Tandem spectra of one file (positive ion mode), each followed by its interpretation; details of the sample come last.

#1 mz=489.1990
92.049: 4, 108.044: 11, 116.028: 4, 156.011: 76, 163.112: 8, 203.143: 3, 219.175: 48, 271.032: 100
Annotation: C24H33N4O3S2+; most likely C24H32N4O3S2 as [M+H]+. No structure assigned. Class: Benzene and substituted derivatives. RT 11.2 min.
Assigned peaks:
  108.044 C6H6NO+
  116.028 C3H6N3S+
  156.011 C6H6NO2S+
  163.112 C11H15O+
  219.175 C15H23O+
  271.032 C9H11N4O2S2+

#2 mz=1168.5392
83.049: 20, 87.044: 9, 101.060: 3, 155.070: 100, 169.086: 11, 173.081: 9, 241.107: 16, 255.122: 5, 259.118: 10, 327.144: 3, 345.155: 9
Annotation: Low-mass fragments fit 155.070 C8H11O3+, 87.044 C4H7O2+, 83.049 C5H7O+. RT 11.2 min.

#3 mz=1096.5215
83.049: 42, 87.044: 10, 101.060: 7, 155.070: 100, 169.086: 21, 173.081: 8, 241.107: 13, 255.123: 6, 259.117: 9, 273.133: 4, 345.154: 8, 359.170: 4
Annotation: Low-mass fragments fit 155.070 C8H11O3+, 101.060 C5H9O2+, 87.044 C4H7O2+, 83.049 C5H7O+. RT 11.2 min.

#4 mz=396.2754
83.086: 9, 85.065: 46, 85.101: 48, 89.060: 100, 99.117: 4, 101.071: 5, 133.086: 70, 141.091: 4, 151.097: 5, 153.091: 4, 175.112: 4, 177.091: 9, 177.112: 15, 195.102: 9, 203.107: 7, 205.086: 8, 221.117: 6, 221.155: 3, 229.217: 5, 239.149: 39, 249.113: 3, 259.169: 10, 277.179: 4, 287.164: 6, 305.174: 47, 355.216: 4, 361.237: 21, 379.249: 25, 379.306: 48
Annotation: C22H38NO5+; most likely C22H34O5 as [M+NH4]+. No structure assigned. RT 11.2 min.
Assigned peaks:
  83.086 C6H11+
  85.065 C5H9O+
  85.101 C6H13+
  99.117 C7H15+
  151.097 C6H15O4+
  177.091 C11H13O2+
  195.102 C11H15O3+
  203.107 C13H15O2+
  205.086 C12H13O3+
  221.117 C13H17O3+
  229.217 C14H29O2+
  361.237 C22H33O4+ (H2O + NH3 lost)
  379.249 C22H35O5+ (NH3 lost)

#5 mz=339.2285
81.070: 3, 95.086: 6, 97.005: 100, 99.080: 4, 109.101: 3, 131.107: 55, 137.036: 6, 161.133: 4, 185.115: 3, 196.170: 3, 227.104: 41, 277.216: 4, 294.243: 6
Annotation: Low-mass fragments fit 131.107 C7H15O2+, 95.086 C7H11+. Candidate ion formulas, none certain: C16H36O5P+ (score 0.09, explains 80%). RT 11.3 min.

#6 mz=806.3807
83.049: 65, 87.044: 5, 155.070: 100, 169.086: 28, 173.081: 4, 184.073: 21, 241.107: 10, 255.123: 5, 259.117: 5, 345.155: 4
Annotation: Low-mass fragments fit 155.070 C8H11O3+, 87.044 C4H7O2+, 83.049 C5H7O+. RT 11.3 min.

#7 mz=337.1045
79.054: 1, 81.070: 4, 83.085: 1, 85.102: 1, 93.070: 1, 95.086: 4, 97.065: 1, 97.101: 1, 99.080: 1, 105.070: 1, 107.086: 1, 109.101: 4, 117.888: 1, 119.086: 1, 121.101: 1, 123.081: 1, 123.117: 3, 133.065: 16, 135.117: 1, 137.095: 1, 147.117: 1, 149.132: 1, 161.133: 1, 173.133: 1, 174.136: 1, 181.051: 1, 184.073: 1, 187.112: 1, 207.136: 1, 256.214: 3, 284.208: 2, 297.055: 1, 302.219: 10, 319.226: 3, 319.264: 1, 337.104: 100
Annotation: Tentative composition C18H18NaO5+. RT 11.3 min.
Assigned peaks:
  79.054 C6H7+
  81.070 C6H9+
  83.085 C6H11+
  85.102 C6H13+
  93.070 C7H9+
  95.086 C7H11+
  97.065 C6H9O+
  97.101 C7H13+
  99.080 C6H11O+
  105.070 C8H9+
  107.086 C8H11+
  109.101 C8H13+
  119.086 C9H11+
  121.101 C9H13+
  123.081 C8H11O+
  133.065 C9H9O+
  135.117 C10H15+
  137.095 C9H13O+
  147.117 C11H15+
  187.112 C13H15O+
  337.104 precursor

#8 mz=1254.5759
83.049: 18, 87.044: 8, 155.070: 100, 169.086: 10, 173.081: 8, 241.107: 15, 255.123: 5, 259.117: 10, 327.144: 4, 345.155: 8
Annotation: Low-mass fragments fit 155.070 C8H11O3+, 87.044 C4H7O2+, 83.049 C5H7O+. RT 11.3 min.

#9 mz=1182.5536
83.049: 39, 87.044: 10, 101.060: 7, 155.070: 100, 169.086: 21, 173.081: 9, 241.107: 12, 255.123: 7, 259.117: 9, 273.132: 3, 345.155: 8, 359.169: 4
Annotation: Low-mass fragments fit 155.070 C8H11O3+, 101.060 C5H9O2+, 87.044 C4H7O2+, 83.049 C5H7O+. RT 11.4 min.

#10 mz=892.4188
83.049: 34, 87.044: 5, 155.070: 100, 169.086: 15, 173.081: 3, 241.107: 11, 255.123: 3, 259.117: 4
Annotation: Low-mass fragments fit 155.070 C8H11O3+, 83.049 C5H7O+. RT 11.4 min.

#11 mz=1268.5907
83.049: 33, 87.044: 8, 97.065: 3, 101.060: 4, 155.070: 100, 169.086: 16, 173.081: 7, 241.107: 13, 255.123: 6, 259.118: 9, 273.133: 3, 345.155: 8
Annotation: Low-mass fragments fit 155.070 C8H11O3+, 87.044 C4H7O2+, 83.049 C5H7O+. RT 11.5 min.

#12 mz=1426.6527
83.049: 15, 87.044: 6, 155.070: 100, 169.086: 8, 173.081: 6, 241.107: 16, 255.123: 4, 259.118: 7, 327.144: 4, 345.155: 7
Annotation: Low-mass fragments fit 155.070 C8H11O3+, 87.044 C4H7O2+, 83.049 C5H7O+. RT 11.6 min.

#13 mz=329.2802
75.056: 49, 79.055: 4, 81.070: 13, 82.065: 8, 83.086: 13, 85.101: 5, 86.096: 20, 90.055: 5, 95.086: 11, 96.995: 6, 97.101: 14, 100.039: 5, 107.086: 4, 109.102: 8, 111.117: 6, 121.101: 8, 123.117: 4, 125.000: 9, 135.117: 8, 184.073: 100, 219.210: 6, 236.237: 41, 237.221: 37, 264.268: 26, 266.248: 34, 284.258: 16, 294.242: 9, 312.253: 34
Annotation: Mass differences fit NH3 to 312.253, CH3NO to 284.258. Low-mass fragments fit 135.117 C10H15+, 121.101 C9H13+, 111.117 C8H15+, 109.102 C8H13+, 100.039 C4H6NO2+, 97.101 C7H13+, 95.086 C7H11+, 90.055 C3H8NO2+, 86.096 C5H12N+, 85.101 C6H13+, 83.086 C6H11+, 82.065 C5H8N+, 81.070 C6H9+, 75.056 C2H7N2O+. RT 11.8 min.

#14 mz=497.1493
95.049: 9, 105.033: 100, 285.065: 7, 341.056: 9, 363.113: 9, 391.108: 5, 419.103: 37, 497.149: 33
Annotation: Mass differences fit C6H6 to 419.103. Low-mass fragments fit 95.049 C6H7O+. Candidate ion formulas, none certain: C32H21N2O4+ (score 0.16, explains 100%); C24H25N4O6S+ (score 0.08, explains 100%). RT 11.9 min.

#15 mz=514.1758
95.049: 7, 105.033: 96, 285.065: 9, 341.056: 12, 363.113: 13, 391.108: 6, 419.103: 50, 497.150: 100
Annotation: Tentative composition C32H24N3O4+. RT 11.9 min.
Assigned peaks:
  95.049 C6H7O+
  105.033 C7H5O+
  363.113 C24H15N2O2+
  391.108 C25H15N2O3+
  419.103 C26H15N2O4+ (C6H9N lost)
  497.150 C32H21N2O4+ (NH3 lost)
